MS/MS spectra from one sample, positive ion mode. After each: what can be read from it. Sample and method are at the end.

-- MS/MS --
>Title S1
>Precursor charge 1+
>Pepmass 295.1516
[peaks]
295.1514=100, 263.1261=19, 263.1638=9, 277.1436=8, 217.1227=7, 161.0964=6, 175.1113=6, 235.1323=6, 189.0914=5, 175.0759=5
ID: Best ion formula, uncertain: C12H19N6O3+. The call may need more than this one scan. (p = 0.67). tR 6.6 min.
Assigned peaks: 295.1514 precursor; 263.1261 C11H15N6O2+ (CH4O lost); 175.1113 C10H13N3+•
Ranked candidates for C12H18N6O3 [M+H]+: 0.52 Puromycin aminonucleoside, CN(C)c1ncnc2c1ncn2C1OC(CO)C(N)C1O; 0.03 CN(C)c1ncnc2c1ncn2C1OC(CO)C(O)C1N; 0.45 not listed

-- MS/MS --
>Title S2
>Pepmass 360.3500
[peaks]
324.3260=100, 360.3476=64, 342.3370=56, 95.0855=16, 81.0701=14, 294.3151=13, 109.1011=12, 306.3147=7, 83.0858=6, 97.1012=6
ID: Best ion formula, uncertain: C21H46NO3+. (p = 0.79). tR 6.4 min.
Assigned peaks: 360.3476 precursor; 342.3370 C21H44NO2+ (H2O lost); 324.3260 C21H42NO+ (2 H2O lost); 306.3147 C21H40N+ (3 H2O lost); 294.3151 C20H40N+ (CH6O3 lost); 109.1011 C8H13+; 97.1012 C7H13+; 95.0855 C7H11+; 83.0858 C6H11+; 81.0701 C6H9+

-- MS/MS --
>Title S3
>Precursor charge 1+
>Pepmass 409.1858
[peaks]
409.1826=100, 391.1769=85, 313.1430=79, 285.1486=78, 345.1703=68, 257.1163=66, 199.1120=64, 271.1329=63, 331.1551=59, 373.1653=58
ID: Likely formula C21H28O8 ([M+H]+, ion C21H29O8+). (p = 0.94). tR 6.7 min.
Assigned peaks: 409.1826 precursor; 373.1653 C21H25O6+ (2 H2O lost); 345.1703 C20H25O5+ (CH2O2 + H2O lost); 331.1551 C19H23O5+ (C2H6O3 lost); 313.1430 C19H21O4+ (C2H8O4 lost); 285.1486 C18H21O3+; 271.1329 C17H19O3+; 257.1163 C16H17O3+; 199.1120 C14H15O+

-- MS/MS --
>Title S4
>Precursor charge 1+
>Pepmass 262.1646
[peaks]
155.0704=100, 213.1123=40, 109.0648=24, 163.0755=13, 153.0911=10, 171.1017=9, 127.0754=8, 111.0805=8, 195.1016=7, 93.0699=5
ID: Likely formula C12H20O5 ([M+NH4]+, ion C12H24NO5+). Some main peaks are unassigned, so the spectrum may be mixed. tR 6.5 min.

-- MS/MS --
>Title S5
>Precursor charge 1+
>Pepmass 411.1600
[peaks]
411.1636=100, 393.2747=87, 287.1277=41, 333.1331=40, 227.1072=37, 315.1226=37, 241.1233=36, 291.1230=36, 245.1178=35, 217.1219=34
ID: Probably not a sample metabolite as such: calcium adduct ion, CaC15H33NO7S+. This scan alone may not settle the call. (p = 0.71). tR 6.6 min.

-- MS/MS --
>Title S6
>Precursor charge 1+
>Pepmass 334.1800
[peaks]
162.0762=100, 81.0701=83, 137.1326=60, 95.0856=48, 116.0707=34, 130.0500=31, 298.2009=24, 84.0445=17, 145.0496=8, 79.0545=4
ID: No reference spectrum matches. Candidate ion formulas, none certain: C14H28N3O4S+ (90% of fragment height). By mass alone: 162.0762 C6H12NO4+, 145.0496 C6H9O4+, 137.1326 C10H17+, 130.0500 C5H8NO3+, 116.0707 C5H10NO2+, 95.0856 C7H11+, 84.0445 C4H6NO+, 81.0701 C6H9+. tR 6.6 min.

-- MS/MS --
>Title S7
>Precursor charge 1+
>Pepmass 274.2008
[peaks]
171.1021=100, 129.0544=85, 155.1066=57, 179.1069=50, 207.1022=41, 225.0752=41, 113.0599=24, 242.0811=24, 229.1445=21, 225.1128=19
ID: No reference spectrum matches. Candidate ion formulas, none certain: C14H28NO4+ (67% of fragment height). By mass alone: 171.1021 C9H15O3+, 155.1066 C9H15O2+, 129.0544 C6H9O3+, 113.0599 C6H9O2+. tR 6.4 min.

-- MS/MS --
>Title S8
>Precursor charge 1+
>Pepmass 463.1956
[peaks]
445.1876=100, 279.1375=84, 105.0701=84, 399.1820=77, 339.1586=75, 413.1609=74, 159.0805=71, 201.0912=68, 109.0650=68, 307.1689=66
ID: Composition C24H31O9+; not identified further. (p = 0.97). tR 6.5 min.
Assigned peaks: 413.1609 C23H25O7+ (CH6O2 lost); 339.1586 C21H23O4+; 307.1689 C21H23O2+; 279.1375 C19H19O2+; 201.0912 C13H13O2+; 159.0805 C11H11O+; 109.0650 C7H9O+; 105.0701 C8H9+

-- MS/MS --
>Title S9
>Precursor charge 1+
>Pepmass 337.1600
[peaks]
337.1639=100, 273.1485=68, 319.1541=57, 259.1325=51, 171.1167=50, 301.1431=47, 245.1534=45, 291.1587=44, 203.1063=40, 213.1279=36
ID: Probably not a sample metabolite as such: calcium adduct ion, CaC13H31NO4S+. (p = 0.62). tR 6.6 min.

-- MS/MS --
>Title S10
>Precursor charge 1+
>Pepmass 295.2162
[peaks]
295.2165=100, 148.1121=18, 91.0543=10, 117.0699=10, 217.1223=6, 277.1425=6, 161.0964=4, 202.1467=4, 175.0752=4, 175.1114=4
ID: Composition C20H27N2+; not identified further. tR 6.7 min.

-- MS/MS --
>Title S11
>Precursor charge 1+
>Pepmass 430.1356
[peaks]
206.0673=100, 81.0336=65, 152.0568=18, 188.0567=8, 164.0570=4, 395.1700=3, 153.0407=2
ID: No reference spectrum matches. No confident formula. By mass alone: 81.0336 C5H5O+. tR 6.5 min.

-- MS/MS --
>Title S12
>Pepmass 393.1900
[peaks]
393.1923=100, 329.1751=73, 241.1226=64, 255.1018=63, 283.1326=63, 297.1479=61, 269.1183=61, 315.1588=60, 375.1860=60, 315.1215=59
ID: Likely formula C21H28O7 ([M+H]+, ion C21H29O7+). (p = 0.89). tR 6.5 min.
Assigned peaks: 393.1923 precursor; 329.1751 C20H25O4+ (CH2O2 + H2O lost); 315.1588 C19H23O4+ (C2H6O3 lost); 297.1479 C19H21O3+ (C2H8O4 lost); 283.1326 C18H19O3+; 241.1226 C16H17O2+

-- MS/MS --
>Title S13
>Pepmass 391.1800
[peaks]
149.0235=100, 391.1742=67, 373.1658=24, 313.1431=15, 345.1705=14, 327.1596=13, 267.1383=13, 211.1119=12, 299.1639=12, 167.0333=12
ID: Probably not a sample metabolite as such: calcium adduct ion, CaC17H34NO4Cl+. (p = 0.56). tR 6.5 min.

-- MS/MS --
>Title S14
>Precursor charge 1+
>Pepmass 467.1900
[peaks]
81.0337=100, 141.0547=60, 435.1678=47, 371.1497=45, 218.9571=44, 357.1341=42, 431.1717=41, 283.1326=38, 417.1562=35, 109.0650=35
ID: Best ion formula, uncertain: C23H31O10+. This scan alone may not settle the call. (p = 0.82). tR 6.6 min.
Assigned peaks: 431.1717 C23H27O8+ (2 H2O lost); 371.1497 C21H23O6+ (C2H8O4 lost); 357.1341 C20H21O6+; 283.1326 C18H19O3+; 141.0547 C7H9O3+; 109.0650 C7H9O+; 81.0337 C5H5O+

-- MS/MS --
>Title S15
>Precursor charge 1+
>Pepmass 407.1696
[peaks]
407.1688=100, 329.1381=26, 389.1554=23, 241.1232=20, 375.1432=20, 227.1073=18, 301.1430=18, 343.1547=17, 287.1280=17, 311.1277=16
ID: Likely formula C21H26O8 ([M+H]+, ion C21H27O8+). (p = 0.89). tR 6.6 min.
Assigned peaks: 407.1688 precursor; 375.1432 C20H23O7+ (CH4O lost); 343.1547 C20H23O5+ (CH2O2 + H2O lost); 329.1381 C19H21O5+ (C2H6O3 lost); 311.1277 C19H19O4+ (C2H8O4 lost); 301.1430 C18H21O4+; 287.1280 C17H19O4+; 241.1232 C16H17O2+; 227.1073 C15H15O2+

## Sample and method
Source given for the study: environmental samples
MS platform: Q Exactive
Study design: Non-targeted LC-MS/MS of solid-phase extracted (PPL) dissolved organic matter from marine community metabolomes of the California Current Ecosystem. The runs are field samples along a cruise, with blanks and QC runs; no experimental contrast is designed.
This injection: material: seawater dissolved organic matter; method: C18 reverse phase, positive ESI, Q Exactive; extract: PPL solid-phase extraction, methanol elution; latitude and longitude as deposited: 34.85 N, 121.55 W
Dataset: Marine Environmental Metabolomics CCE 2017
